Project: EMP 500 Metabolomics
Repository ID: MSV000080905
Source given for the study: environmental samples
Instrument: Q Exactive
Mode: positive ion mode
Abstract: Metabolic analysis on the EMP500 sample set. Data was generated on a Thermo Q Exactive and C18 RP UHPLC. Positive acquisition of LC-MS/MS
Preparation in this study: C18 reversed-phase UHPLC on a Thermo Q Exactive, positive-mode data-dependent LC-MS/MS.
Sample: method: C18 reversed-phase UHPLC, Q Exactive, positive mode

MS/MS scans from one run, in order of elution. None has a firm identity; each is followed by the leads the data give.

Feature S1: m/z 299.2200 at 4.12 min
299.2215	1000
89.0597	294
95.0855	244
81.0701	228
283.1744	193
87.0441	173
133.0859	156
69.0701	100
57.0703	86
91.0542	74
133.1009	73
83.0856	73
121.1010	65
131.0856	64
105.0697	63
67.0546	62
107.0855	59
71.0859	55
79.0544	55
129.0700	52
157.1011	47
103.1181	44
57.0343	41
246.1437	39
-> Ion formula probably C17H31O4+. This scan alone may not settle the call. Confidence 0.72.
Annotated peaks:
57.0343 C3H5O+
57.0703 C4H9+
67.0546 C5H7+
69.0701 C5H9+
71.0859 C5H11+
79.0544 C6H7+
81.0701 C6H9+
83.0856 C6H11+
87.0441 C4H7O2+
91.0542 C7H7+
95.0855 C7H11+
105.0697 C8H9+
107.0855 C8H11+
121.1010 C9H13+
129.0700 C10H9+
131.0856 C10H11+
133.1009 C10H13+
157.1011 C12H13+
299.2215 precursor

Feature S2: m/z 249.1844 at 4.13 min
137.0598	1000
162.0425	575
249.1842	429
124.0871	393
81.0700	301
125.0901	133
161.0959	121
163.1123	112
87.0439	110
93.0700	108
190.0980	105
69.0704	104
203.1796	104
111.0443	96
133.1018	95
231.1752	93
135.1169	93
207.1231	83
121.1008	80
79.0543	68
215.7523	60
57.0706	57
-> Ion C16H25O2+, likely [M+H]+ of C16H24O2; structure open. Confidence 0.79.
Annotated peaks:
57.0706 C4H9+
69.0704 C5H9+
79.0543 C6H7+
81.0700 C6H9+
87.0439 C4H7O2+
93.0700 C7H9+
111.0443 C6H7O2+
121.1008 C9H13+
133.1018 C10H13+
135.1169 C10H15+
137.0598 C8H9O2+
161.0959 C11H13O+
163.1123 C11H15O+
203.1796 C15H23+
231.1752 C16H23O+
249.1842 precursor

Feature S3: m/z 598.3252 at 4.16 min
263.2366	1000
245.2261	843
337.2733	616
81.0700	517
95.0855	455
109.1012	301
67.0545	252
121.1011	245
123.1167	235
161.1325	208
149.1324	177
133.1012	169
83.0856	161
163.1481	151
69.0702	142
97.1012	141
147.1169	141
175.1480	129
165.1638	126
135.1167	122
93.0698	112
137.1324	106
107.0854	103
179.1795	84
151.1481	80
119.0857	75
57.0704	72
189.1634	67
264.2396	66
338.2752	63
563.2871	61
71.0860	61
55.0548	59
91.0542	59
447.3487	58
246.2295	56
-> Tentatively the lipid SQMG 18:2 (C27H48O11S, [M+NH4]+). Confidence 0.57.
Annotated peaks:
55.0548 C4H7+
57.0704 C4H9+
67.0545 C5H7+
69.0702 C5H9+
71.0860 C5H11+
81.0700 C6H9+
83.0856 C6H11+
91.0542 C7H7+
93.0698 C7H9+
95.0855 C7H11+
97.1012 C7H13+
107.0854 C8H11+
109.1012 C8H13+
119.0857 C9H11+
121.1011 C9H13+
123.1167 C9H15+
133.1012 C10H13+
135.1167 C10H15+
137.1324 C10H17+
147.1169 C11H15+
149.1324 C11H17+
151.1481 C11H19+
161.1325 C12H17+
163.1481 C12H19+
165.1638 C12H21+
175.1480 C13H19+
179.1795 C13H23+
189.1634 C14H21+
245.2261 C18H29+
263.2366 C18H31O+
337.2733 C21H37O3+
447.3487 C25H51O4S+
563.2871 C27H47O10S+

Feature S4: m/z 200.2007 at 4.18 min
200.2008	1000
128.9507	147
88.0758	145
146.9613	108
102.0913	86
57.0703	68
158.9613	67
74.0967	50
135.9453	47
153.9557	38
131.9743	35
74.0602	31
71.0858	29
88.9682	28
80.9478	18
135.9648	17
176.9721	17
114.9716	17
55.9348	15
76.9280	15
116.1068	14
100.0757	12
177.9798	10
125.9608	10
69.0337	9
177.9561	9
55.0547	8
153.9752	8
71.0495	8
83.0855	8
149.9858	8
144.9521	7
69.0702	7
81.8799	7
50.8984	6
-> The ion is C12H26NO+.

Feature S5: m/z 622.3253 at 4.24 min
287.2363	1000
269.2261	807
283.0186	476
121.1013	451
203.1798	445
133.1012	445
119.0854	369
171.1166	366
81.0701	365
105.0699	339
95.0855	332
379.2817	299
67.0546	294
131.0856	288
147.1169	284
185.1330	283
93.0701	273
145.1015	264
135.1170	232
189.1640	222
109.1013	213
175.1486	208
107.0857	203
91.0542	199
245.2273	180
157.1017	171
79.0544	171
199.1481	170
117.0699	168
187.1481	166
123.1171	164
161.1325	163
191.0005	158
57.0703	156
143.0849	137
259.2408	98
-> Small ions: 171.1166 C13H15+, 161.1325 C12H17+, 157.1017 C12H13+, 147.1169 C11H15+, 145.1015 C11H13+, 143.0849 C11H11+, 135.1170 C10H15+, 133.1012 C10H13+, 131.0856 C10H11+, 123.1171 C9H15+, 121.1013 C9H13+, 119.0854 C9H11+, 117.0699 C9H9+, 109.1013 C8H13+, 107.0857 C8H11+, 105.0699 C8H9+, 95.0855 C7H11+, 93.0701 C7H9+, 91.0542 C7H7+, 81.0701 C6H9+, 79.0544 C6H7+, 67.0546 C5H7+, 57.0703 C4H9+. Possible markers: 91.0542 (benzyl or tropylium). No confident formula. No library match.

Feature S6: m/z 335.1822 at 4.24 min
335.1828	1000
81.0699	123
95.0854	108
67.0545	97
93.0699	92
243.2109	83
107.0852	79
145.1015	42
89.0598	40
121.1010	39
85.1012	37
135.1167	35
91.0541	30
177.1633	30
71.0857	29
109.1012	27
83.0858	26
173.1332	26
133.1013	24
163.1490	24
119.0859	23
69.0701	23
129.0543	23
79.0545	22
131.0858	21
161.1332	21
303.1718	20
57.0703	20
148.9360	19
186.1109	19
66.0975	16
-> Ion C17H28NaO5+, likely [M+Na]+ of C17H28O5; structure open. Another ion of the same compound would help confirm this. Confidence 0.79.
Annotated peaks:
57.0703 C4H9+
67.0545 C5H7+
69.0701 C5H9+
71.0857 C5H11+
79.0545 C6H7+
81.0699 C6H9+
83.0858 C6H11+
85.1012 C6H13+
91.0541 C7H7+
93.0699 C7H9+
95.0854 C7H11+
107.0852 C8H11+
109.1012 C8H13+
119.0859 C9H11+
121.1010 C9H13+
129.0543 C6H9O3+
131.0858 C10H11+
133.1013 C10H13+
135.1167 C10H15+
145.1015 C11H13+
161.1332 C12H17+
163.1490 C12H19+
173.1332 C13H17+
177.1633 C13H21+
335.1828 precursor

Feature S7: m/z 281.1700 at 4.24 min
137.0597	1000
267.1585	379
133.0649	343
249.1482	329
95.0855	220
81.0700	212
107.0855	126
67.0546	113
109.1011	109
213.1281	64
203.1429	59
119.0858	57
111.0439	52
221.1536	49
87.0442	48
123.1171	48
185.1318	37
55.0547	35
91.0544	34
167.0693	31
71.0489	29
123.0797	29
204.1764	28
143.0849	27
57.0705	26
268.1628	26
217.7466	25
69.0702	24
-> Ion formula probably C14H26NaO4+. This scan alone may not settle the call. Confidence 0.70.
Annotated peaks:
67.0546 C5H7+
81.0700 C6H9+
87.0442 C4H7O2+
95.0855 C7H11+
107.0855 C8H11+
109.1011 C8H13+
111.0439 C6H7O2+
119.0858 C9H11+
123.1171 C9H15+
133.0649 C9H9O+
137.0597 C8H9O2+
203.1429 C14H19O+
221.1536 C14H21O2+
Chance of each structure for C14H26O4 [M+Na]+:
Tetradecanedioic acid, O=C(O)CCCCCCCCCCCCC(=O)O (0.11)
something else (0.89)

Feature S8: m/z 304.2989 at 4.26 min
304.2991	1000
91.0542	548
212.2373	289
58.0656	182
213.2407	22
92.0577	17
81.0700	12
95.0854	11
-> [M]+ of C21H38N; probably Benzododecinium, CCCCCCCCCCCC[N+](C)(C)Cc1ccccc1 or a near isomer. Likely class: Benzene and substituted derivatives. Confidence 0.70.
Annotated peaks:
58.0656 C3H8N+
91.0542 C7H7+
212.2373 C14H30N+
304.2991 precursor
Chance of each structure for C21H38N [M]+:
Benzododecinium, CCCCCCCCCCCC[N+](C)(C)Cc1ccccc1 (0.70)
something else (0.30)

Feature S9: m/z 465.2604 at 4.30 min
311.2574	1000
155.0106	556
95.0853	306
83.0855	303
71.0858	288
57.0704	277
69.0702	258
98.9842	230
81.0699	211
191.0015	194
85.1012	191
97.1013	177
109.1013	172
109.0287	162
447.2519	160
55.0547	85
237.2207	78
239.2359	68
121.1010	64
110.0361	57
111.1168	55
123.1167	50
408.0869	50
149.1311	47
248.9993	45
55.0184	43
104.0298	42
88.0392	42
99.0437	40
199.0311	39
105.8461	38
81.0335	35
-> Ion formula probably C22H42O8P+. Confidence 0.81.
Annotated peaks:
55.0184 C3H3O+
55.0547 C4H7+
57.0704 C4H9+
69.0702 C5H9+
71.0858 C5H11+
81.0699 C6H9+
83.0855 C6H11+
85.1012 C6H13+
95.0853 C7H11+
97.1013 C7H13+
98.9842 H4O4P+
99.0437 C5H7O2+
109.0287 C6H5O2+
109.1013 C8H13+
111.1168 C8H15+
121.1010 C9H13+
123.1167 C9H15+
155.0106 C3H8O5P+
237.2207 C16H29O+
239.2359 C16H31O+
311.2574 C19H35O3+
447.2519 C22H40O7P+

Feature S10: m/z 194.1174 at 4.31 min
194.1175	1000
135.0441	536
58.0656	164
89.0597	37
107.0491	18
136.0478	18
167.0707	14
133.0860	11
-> Ion C11H16NO2+, likely [M]+ of C11H16NO2; structure open. Confidence 0.87.
Annotated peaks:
58.0656 C3H8N+
135.0441 C8H7O2+
194.1175 precursor
Chance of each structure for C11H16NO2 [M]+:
(4-carboxyphenyl)methyl-trimethylazanium, C[N+](C)(C)Cc1ccc(C(=O)O)cc1 (0.57)
(3-carboxyphenyl)methyl-trimethylazanium, C[N+](C)(C)Cc1cccc(C(=O)O)c1 (0.06)
something else (0.37)

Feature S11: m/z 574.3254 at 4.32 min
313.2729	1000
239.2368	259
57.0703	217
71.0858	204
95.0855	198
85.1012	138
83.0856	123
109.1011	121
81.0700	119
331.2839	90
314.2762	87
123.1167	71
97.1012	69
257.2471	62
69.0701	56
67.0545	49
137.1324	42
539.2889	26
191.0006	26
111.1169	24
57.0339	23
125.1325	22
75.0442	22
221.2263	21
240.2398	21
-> Tentatively the lipid SQMG 16:0 (C25H48O11S, [M+NH4]+). Confidence 0.58.
Annotated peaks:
57.0703 C4H9+
67.0545 C5H7+
69.0701 C5H9+
71.0858 C5H11+
81.0700 C6H9+
83.0856 C6H11+
85.1012 C6H13+
95.0855 C7H11+
97.1012 C7H13+
109.1011 C8H13+
123.1167 C9H15+
137.1324 C10H17+
239.2368 C16H31O+
257.2471 C16H33O2+
313.2729 C19H37O3+
331.2839 C19H39O4+

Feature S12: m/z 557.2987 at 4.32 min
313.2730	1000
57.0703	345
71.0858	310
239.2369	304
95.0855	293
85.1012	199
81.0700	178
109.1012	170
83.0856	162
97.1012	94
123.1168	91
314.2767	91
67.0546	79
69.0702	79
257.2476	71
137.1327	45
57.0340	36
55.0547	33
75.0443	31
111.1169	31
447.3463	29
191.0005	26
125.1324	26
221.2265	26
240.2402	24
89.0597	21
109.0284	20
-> Probably SQMG 16:0, C25H48O11S, as [M+H]+. Confidence 0.73.
Annotated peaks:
57.0703 C4H9+
67.0546 C5H7+
69.0702 C5H9+
71.0858 C5H11+
81.0700 C6H9+
83.0856 C6H11+
85.1012 C6H13+
95.0855 C7H11+
97.1012 C7H13+
109.1012 C8H13+
123.1168 C9H15+
137.1327 C10H17+
239.2369 C16H31O+
257.2476 C16H33O2+
313.2730 C19H37O3+

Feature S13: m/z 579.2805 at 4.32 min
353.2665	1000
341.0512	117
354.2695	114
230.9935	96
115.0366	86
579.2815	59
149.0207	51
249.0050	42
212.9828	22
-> Probably SQMG 16:0, C25H48O11S, as [M+Na]+. Confidence 0.75.
Annotated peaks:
115.0366 C3H8NaO3+
341.0512 C9H18NaO10S+
353.2665 C19H38NaO4+
579.2815 precursor

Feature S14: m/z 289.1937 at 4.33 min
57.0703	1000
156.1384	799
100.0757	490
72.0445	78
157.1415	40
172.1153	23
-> Tentative formulas, best first: C14H29N2O2S+ 0.80. If right, neutral C14H28N2O2S, [M+H]+. Assuming C14H29N2O2S+: peaks explained: 156.1384 C9H18NO+, 100.0757 C5H10NO+, 72.0445 C3H6NO+, 57.0703 C4H9+. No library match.

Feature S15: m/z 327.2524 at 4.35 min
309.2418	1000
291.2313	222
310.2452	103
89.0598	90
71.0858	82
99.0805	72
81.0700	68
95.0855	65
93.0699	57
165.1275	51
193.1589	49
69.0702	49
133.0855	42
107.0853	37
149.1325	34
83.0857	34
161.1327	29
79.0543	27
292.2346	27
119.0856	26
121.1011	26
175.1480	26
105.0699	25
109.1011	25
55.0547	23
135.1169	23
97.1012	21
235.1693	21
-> Ion C19H35O4+, likely [M+H]+ of C19H34O4; structure open. This scan alone may not settle the call. Confidence 0.90.
Annotated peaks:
69.0702 C5H9+
71.0858 C5H11+
81.0700 C6H9+
93.0699 C7H9+
95.0855 C7H11+
99.0805 C6H11O+
165.1275 C11H17O+
193.1589 C13H21O+
291.2313 C19H31O2+
309.2418 C19H33O3+

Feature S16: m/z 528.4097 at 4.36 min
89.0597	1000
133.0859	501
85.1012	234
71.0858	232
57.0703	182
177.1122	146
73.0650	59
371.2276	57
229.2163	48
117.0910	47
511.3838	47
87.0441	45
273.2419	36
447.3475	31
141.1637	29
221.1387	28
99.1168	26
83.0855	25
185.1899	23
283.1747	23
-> [M+NH4]+ of C26H54O9; probably CCCCCCCCCCOCCOCCOCCOCCOCCOCCOCCOCCO or a near isomer. Likely class: Organooxygen compounds. Confidence 0.71.
Annotated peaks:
57.0703 C4H9+
71.0858 C5H11+
73.0650 C4H9O+
85.1012 C6H13+
87.0441 C4H7O2+
89.0597 C4H9O2+
117.0910 C6H13O2+
133.0859 C6H13O3+
177.1122 C8H17O4+
229.2163 C14H29O2+
371.2276 C16H35O9+
511.3838 C26H55O9+
Chance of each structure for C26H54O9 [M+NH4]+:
CCCCCCCCCCOCCOCCOCCOCCOCCOCCOCCOCCO (0.71)
something else (0.29)
